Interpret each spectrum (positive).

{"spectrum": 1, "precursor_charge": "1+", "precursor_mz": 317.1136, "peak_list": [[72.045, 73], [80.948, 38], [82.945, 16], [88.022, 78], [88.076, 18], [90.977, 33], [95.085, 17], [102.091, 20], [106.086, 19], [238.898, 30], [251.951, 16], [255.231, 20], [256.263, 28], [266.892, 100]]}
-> Tentative composition C13H21N2O5S+. The call may need more than this one scan. RT 5.1 min.

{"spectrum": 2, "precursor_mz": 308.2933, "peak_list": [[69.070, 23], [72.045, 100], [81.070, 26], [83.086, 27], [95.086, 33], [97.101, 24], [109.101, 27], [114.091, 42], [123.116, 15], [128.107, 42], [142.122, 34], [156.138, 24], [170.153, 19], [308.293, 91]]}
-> Tentatively the lipid FA 18:2 amide of dimethylamine (C20H37NO, [M+H]+). RT 5.1 min.
Annotated peaks: 308.293 = precursor; 170.153 = C10H20NO+; 156.138 = C9H18NO+; 142.122 = C8H16NO+; 128.107 = C7H14NO+; 114.091 = C6H12NO+; 109.101 = C8H13+; 97.101 = C7H13+; 95.086 = C7H11+; 83.086 = C6H11+; 81.070 = C6H9+; 72.045 = C3H6NO+; 69.070 = C5H9+

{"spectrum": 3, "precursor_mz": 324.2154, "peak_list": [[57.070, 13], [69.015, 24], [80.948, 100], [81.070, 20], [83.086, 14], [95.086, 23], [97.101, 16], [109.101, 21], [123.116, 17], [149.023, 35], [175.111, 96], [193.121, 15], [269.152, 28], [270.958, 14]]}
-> Likely formula C18H26O4 ([M+NH4]+, ion C18H30NO4+). RT 5.1 min.
Annotated peaks: 175.111 = C12H15O+; 149.023 = C8H5O3+; 109.101 = C8H13+; 97.101 = C7H13+; 95.086 = C7H11+; 83.086 = C6H11+; 81.070 = C6H9+; 57.070 = C4H9+

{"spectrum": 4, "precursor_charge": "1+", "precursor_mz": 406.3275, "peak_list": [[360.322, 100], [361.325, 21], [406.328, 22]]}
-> Tentative composition C23H45NNaO3+. RT 5.1 min.
Annotated peaks: 406.328 = precursor; 360.322 = C22H43NNaO+ (loss of CH2O2)
Candidates for C23H45NO3 [M+Na]+, with the chance of each: Serinolamide A, CCCCCCCCCCCCCC=CCCC(=O)N(C)C(CO)COC, p=0.18; other, p=0.82

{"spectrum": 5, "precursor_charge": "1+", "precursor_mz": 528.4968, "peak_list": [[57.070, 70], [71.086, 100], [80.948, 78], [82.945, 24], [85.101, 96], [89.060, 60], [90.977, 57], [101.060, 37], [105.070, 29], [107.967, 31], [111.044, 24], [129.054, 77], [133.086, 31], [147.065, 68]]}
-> Small ions: 133.086 C6H13O3+, 105.070 C8H9+, 101.060 C5H9O2+, 89.060 C4H9O2+, 85.101 C6H13+, 71.086 C5H11+, 57.070 C4H9+. Possible markers: 133.086 (polyethylene glycol unit), 89.060 (polyethylene glycol unit). RT 5.1 min.

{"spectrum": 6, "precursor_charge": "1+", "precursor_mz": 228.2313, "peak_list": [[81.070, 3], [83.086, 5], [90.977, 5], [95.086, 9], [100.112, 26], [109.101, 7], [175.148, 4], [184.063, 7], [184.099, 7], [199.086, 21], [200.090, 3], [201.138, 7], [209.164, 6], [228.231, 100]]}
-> Ion formula C14H30NO+; adduct and structure open. This scan alone may not settle the call. RT 5.1 min.

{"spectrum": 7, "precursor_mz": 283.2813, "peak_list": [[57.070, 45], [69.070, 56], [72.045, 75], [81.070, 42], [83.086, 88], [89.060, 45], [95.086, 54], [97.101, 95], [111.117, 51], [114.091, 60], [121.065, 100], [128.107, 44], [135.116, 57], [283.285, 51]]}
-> Small ions: 83.086 C6H11+, 81.070 C6H9+, 72.045 C3H6NO+, 69.070 C5H9+, 57.070 C4H9+. RT 5.1 min.

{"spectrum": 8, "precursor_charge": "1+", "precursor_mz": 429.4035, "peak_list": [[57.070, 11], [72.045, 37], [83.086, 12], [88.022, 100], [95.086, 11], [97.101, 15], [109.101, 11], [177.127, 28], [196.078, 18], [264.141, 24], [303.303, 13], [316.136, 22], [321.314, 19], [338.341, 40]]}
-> Tentative composition C25H53N2O3+. This scan alone may not settle the call. RT 5.1 min.
Annotated peaks: 338.341 = C22H44NO+ (loss of C3H9NO2); 321.314 = C22H41O+; 303.303 = C22H39+; 177.127 = C12H17O+; 109.101 = C8H13+; 97.101 = C7H13+; 95.086 = C7H11+; 83.086 = C6H11+; 72.045 = C3H6NO+; 57.070 = C4H9+

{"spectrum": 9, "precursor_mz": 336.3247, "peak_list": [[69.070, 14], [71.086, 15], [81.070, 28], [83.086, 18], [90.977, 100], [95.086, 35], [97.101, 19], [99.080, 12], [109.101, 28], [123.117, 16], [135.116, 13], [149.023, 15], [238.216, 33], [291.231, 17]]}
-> Tentative composition C22H42NO+. RT 5.1 min.
Annotated peaks: 238.216 = C15H28NO+ (loss of C7H14); 135.116 = C10H15+; 109.101 = C8H13+; 99.080 = C6H11O+; 97.101 = C7H13+; 95.086 = C7H11+; 83.086 = C6H11+; 81.070 = C6H9+; 71.086 = C5H11+; 69.070 = C5H9+

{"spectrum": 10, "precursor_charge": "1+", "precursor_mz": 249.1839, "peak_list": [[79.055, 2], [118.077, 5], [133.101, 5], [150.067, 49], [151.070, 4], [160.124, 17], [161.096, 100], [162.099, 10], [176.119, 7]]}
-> Likely formula C16H24O2 ([M+H]+, ion C16H25O2+). RT 5.2 min.
Annotated peaks: 161.096 = C11H13O+ (loss of C5H12O); 160.124 = C12H16+•; 150.067 = C9H10O2+•; 133.101 = C10H13+

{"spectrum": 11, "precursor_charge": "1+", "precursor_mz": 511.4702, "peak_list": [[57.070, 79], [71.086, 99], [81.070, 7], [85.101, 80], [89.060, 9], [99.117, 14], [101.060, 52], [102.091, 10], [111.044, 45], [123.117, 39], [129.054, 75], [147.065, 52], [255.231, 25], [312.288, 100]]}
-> Ion formula C32H63O4+; adduct and structure open. RT 5.2 min.
Annotated peaks: 255.231 = C16H31O2+; 147.065 = C6H11O4+; 129.054 = C6H9O3+; 111.044 = C6H7O2+; 101.060 = C5H9O2+; 99.117 = C7H15+; 85.101 = C6H13+; 81.070 = C6H9+; 71.086 = C5H11+; 57.070 = C4H9+

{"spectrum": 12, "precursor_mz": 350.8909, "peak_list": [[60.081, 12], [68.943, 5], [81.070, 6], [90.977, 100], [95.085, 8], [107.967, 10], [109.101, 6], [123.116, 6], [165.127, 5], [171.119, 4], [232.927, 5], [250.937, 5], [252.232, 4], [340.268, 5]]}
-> Small ions: 109.101 C8H13+, 95.085 C7H11+, 81.070 C6H9+, 60.081 C3H10N+. RT 5.2 min.

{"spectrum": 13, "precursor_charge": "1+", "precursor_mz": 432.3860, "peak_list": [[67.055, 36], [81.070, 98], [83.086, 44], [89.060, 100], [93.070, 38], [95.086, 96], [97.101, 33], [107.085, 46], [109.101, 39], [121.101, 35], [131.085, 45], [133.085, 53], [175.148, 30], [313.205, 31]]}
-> Small ions: 131.085 C10H11+, 109.101 C8H13+, 107.085 C8H11+, 97.101 C7H13+, 95.086 C7H11+, 93.070 C7H9+, 89.060 C4H9O2+, 83.086 C6H11+, 81.070 C6H9+, 67.055 C5H7+. Possible markers: 89.060 (polyethylene glycol unit). RT 5.2 min.

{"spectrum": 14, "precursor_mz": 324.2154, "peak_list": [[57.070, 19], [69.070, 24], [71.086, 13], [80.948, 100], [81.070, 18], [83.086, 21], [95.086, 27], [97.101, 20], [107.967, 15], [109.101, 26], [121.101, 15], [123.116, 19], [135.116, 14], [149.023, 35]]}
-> Tentative composition C18H30NO4+. RT 5.3 min.
Annotated peaks: 149.023 = C8H5O3+; 135.116 = C10H15+; 109.101 = C8H13+; 97.101 = C7H13+; 95.086 = C7H11+; 83.086 = C6H11+; 81.070 = C6H9+; 71.086 = C5H11+; 69.070 = C5H9+; 57.070 = C4H9+

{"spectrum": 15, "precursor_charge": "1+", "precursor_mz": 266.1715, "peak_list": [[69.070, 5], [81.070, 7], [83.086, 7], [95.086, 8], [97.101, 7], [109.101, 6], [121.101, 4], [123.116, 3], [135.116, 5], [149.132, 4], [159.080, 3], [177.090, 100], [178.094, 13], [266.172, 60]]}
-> Ion formula C13H25NNaO3+; adduct and structure open. Another ion of the same compound would help confirm this. Much of the strong signal is not assigned to this ion. RT 5.3 min.

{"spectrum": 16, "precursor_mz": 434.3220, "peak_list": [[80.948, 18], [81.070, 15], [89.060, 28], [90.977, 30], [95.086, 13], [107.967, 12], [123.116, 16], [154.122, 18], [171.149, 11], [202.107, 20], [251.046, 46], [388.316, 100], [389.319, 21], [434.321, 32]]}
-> Small ions: 95.086 C7H11+, 89.060 C4H9O2+, 81.070 C6H9+. Possible markers: 89.060 (polyethylene glycol unit). RT 5.3 min.

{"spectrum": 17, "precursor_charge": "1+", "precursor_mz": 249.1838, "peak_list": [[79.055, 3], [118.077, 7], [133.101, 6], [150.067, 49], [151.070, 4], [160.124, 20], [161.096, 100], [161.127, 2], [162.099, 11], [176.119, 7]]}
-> Likely formula C16H24O2 ([M+H]+, ion C16H25O2+). RT 5.3 min.
Annotated peaks: 161.096 = C11H13O+ (loss of C5H12O); 160.124 = C12H16+•; 150.067 = C9H10O2+•; 133.101 = C10H13+

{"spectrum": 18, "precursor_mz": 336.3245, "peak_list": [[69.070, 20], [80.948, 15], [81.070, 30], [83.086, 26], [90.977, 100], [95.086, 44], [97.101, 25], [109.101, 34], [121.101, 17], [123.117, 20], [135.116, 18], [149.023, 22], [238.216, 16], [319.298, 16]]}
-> Tentative composition C22H42NO+. RT 5.3 min.
Annotated peaks: 319.298 = C22H39O+ (loss of NH3); 238.216 = C15H28NO+ (loss of C7H14); 135.116 = C10H15+; 109.101 = C8H13+; 97.101 = C7H13+; 95.086 = C7H11+; 83.086 = C6H11+; 81.070 = C6H9+; 69.070 = C5H9+

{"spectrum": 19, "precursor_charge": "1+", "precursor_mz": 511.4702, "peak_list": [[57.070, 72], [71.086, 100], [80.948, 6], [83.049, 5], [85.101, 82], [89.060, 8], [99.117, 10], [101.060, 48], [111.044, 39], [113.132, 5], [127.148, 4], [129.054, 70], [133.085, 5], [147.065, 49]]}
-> Ion formula C32H63O4+; adduct and structure open. This scan alone may not settle the call. RT 5.4 min.
Annotated peaks: 147.065 = C6H11O4+; 129.054 = C6H9O3+; 113.132 = C8H17+; 111.044 = C6H7O2+; 101.060 = C5H9O2+; 99.117 = C7H15+; 85.101 = C6H13+; 83.049 = C5H7O+; 71.086 = C5H11+; 57.070 = C4H9+

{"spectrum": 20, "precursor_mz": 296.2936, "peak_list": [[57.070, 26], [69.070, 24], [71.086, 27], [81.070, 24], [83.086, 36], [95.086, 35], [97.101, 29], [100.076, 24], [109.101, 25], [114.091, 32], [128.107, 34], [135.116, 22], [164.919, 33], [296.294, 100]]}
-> Likely formula C19H37NO ([M+H]+, ion C19H38NO+). RT 5.4 min.
Annotated peaks: 296.294 = precursor; 135.116 = C10H15+; 128.107 = C7H14NO+; 114.091 = C6H12NO+; 109.101 = C8H13+; 100.076 = C5H10NO+; 97.101 = C7H13+; 95.086 = C7H11+; 83.086 = C6H11+; 81.070 = C6H9+; 71.086 = C5H11+; 69.070 = C5H9+; 57.070 = C4H9+

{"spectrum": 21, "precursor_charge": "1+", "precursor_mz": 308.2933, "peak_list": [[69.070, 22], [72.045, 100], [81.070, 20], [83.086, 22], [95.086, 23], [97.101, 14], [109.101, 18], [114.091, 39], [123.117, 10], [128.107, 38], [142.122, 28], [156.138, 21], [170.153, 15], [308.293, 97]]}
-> Tentatively the lipid FA 18:2 amide of dimethylamine (C20H37NO, [M+H]+). RT 5.4 min.
Annotated peaks: 308.293 = precursor; 170.153 = C10H20NO+; 156.138 = C9H18NO+; 142.122 = C8H16NO+; 128.107 = C7H14NO+; 114.091 = C6H12NO+; 109.101 = C8H13+; 97.101 = C7H13+; 95.086 = C7H11+; 83.086 = C6H11+; 81.070 = C6H9+; 72.045 = C3H6NO+; 69.070 = C5H9+

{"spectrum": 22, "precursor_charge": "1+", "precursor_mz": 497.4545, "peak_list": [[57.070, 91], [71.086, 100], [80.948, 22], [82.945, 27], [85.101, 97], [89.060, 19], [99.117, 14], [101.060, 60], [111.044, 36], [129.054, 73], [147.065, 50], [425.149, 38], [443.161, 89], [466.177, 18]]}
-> Small ions: 101.060 C5H9O2+, 99.117 C7H15+, 89.060 C4H9O2+, 85.101 C6H13+, 71.086 C5H11+, 57.070 C4H9+. Possible markers: 89.060 (polyethylene glycol unit). RT 5.4 min.

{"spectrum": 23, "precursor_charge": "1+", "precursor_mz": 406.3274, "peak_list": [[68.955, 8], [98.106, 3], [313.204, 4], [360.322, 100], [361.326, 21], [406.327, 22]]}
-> Tentative composition C23H45NNaO3+. RT 5.5 min.
Annotated peaks: 406.327 = precursor; 360.322 = C22H43NNaO+ (loss of CH2O2)
Candidates for C23H45NO3 [M+Na]+, with the chance of each: Serinolamide A, CCCCCCCCCCCCCC=CCCC(=O)N(C)C(CO)COC, p=0.28; 11-(dodecanoylamino)undecanoic acid, CCCCCCCCCCCC(=O)NCCCCCCCCCCC(=O)O, p=0.04; other, p=0.68

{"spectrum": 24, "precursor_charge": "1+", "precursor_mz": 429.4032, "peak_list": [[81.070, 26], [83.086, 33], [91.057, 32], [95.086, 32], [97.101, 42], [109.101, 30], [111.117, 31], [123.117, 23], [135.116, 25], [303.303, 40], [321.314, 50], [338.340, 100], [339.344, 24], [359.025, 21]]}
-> Tentative composition C25H53N2O3+. This scan alone may not settle the call. RT 5.5 min.
Annotated peaks: 338.340 = C22H44NO+ (loss of C3H9NO2); 321.314 = C22H41O+; 303.303 = C22H39+; 135.116 = C10H15+; 111.117 = C8H15+; 109.101 = C8H13+; 97.101 = C7H13+; 95.086 = C7H11+; 83.086 = C6H11+; 81.070 = C6H9+

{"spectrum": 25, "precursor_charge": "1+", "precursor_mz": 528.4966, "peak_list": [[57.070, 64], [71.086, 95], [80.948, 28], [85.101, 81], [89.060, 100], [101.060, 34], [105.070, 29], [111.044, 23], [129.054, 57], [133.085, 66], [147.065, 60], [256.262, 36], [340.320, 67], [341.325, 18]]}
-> Tentative composition C32H66NO4+. Another ion of the same compound would help confirm this. RT 5.5 min.
Annotated peaks: 340.320 = C21H42NO2+; 256.262 = C16H34NO+; 147.065 = C6H11O4+; 129.054 = C6H9O3+; 111.044 = C6H7O2+; 105.070 = C8H9+; 101.060 = C5H9O2+; 85.101 = C6H13+; 71.086 = C5H11+; 57.070 = C4H9+

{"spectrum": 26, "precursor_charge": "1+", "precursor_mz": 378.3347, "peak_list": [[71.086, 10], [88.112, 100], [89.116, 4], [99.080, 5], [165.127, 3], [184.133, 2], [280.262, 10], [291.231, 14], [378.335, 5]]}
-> Likely formula C24H43NO2 ([M+H]+, ion C24H44NO2+). Class: Fatty Acyls. RT 5.5 min.
Annotated peaks: 378.335 = precursor; 291.231 = C19H31O2+ (loss of C5H13N); 280.262 = C18H34NO+ (loss of C6H10O); 99.080 = C6H11O+; 88.112 = C5H14N+; 71.086 = C5H11+

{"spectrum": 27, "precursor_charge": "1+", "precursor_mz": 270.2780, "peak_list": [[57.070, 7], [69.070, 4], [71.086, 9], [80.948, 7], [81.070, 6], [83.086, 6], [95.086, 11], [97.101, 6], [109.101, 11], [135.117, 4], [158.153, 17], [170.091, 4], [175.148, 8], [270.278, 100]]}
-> Tentative composition C17H36NO+. RT 5.6 min.
Annotated peaks: 270.278 = precursor; 158.153 = C9H20NO+; 135.117 = C10H15+; 109.101 = C8H13+; 97.101 = C7H13+; 95.086 = C7H11+; 83.086 = C6H11+; 81.070 = C6H9+; 71.086 = C5H11+; 69.070 = C5H9+; 57.070 = C4H9+

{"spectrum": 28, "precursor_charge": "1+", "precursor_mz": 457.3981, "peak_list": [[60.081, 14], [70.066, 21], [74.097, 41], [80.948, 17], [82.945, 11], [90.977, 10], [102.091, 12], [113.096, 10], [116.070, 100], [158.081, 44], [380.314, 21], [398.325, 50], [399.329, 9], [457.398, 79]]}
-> Candidate ion formulas, none certain: C26H53N2O4+ 0.34. Precursor loses C3H9N to 398.325. Small ions: 116.070 C5H10NO2+, 102.091 C5H12NO+, 74.097 C4H12N+, 70.066 C4H8N+, 60.081 C3H10N+. Possible markers: 70.066 (proline immonium). RT 5.6 min.

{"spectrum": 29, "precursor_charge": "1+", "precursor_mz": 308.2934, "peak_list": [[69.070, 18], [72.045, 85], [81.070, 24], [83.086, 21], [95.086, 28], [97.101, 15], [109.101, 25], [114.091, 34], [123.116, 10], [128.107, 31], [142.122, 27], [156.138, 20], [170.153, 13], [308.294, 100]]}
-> Tentatively the lipid FA 18:2 amide of dimethylamine (C20H37NO, [M+H]+). RT 5.6 min.
Annotated peaks: 308.294 = precursor; 170.153 = C10H20NO+; 156.138 = C9H18NO+; 142.122 = C8H16NO+; 128.107 = C7H14NO+; 114.091 = C6H12NO+; 109.101 = C8H13+; 97.101 = C7H13+; 95.086 = C7H11+; 83.086 = C6H11+; 81.070 = C6H9+; 72.045 = C3H6NO+; 69.070 = C5H9+

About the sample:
Source: Mus musculus
Acquired on: Q Exactive Plus
Study design: Neuro-2a cells were exposed to the neonicotinoids imidacloprid and acetamiprid at two doses, alongside untreated controls. Non-targeted lipidomics and metabolomics were used to assess changes in cellular profiles.
Material: cells
Strain: Neuro-2a
Treatment: imidacloprid
Study: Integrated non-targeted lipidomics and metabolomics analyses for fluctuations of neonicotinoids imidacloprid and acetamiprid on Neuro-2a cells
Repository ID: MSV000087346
